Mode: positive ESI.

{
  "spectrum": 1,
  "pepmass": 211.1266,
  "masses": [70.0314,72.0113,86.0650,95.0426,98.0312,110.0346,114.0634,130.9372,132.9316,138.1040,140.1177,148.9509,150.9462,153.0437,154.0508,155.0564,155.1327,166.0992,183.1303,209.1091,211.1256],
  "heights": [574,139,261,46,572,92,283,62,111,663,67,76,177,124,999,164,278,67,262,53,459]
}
Formula: undetermined. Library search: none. It comes off at 0.1 min.

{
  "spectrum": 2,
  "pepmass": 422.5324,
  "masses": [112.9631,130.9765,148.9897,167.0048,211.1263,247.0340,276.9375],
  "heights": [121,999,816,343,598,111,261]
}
Likely inorganic or metal-containing ion. Confidence 0.80. It comes off at 0.1 min.

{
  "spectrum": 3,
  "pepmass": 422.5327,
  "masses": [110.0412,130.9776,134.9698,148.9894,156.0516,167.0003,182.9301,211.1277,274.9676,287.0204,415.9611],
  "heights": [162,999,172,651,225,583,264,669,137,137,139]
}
Likely inorganic or metal-containing ion. Confidence 0.80. It comes off at 0.2 min.

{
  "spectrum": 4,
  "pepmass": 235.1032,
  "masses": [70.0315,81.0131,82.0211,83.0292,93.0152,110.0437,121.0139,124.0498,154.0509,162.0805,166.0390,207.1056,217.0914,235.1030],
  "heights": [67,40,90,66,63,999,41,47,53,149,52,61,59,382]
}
Tentative formulas, best first: C7H15N4O5+ (17% of fragment height). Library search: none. It comes off at 0.3 min.

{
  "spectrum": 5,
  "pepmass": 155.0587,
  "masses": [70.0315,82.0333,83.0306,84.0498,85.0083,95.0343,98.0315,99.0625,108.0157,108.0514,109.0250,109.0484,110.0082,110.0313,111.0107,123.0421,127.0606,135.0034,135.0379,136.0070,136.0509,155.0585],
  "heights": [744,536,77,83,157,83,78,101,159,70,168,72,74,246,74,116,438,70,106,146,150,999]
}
Formula: undetermined. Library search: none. It comes off at 0.3 min.

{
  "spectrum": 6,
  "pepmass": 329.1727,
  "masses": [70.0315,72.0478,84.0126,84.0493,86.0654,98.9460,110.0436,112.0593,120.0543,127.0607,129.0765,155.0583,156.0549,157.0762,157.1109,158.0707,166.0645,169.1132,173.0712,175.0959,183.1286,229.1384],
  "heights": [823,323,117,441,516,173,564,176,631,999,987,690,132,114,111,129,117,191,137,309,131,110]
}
Small ions: 158.0707 C9H8N3+, 157.0762 C10H9N2+, 156.0549 C9H6N3+. Formula: undetermined. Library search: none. It comes off at 0.5 min.

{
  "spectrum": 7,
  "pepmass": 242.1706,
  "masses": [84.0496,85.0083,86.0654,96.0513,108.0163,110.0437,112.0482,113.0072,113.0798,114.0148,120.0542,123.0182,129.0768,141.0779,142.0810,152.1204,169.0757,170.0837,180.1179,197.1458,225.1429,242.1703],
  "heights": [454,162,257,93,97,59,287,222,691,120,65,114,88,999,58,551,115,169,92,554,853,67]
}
Precursor loses NH3 to 225.1429. Formula: undetermined. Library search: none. It comes off at 0.6 min.

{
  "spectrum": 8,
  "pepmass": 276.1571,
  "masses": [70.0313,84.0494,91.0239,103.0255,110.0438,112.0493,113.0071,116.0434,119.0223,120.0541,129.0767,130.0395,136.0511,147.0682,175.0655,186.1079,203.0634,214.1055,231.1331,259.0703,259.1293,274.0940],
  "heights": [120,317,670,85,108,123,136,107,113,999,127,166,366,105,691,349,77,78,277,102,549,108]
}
Precursor loses NH3 to 259.1293. Formula: undetermined. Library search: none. It comes off at 0.6 min.

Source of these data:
Organism: Paenibacillus
Acquired on: impact HD
Preparation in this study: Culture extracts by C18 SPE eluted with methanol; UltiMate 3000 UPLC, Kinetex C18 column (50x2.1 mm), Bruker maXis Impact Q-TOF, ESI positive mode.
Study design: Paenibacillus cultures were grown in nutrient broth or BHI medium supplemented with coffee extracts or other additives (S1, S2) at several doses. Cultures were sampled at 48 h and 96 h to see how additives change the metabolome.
Treatment: coffee extract
Material: bacterial culture extract
Medium: Nutrient Broth
Time: 48 h
Title: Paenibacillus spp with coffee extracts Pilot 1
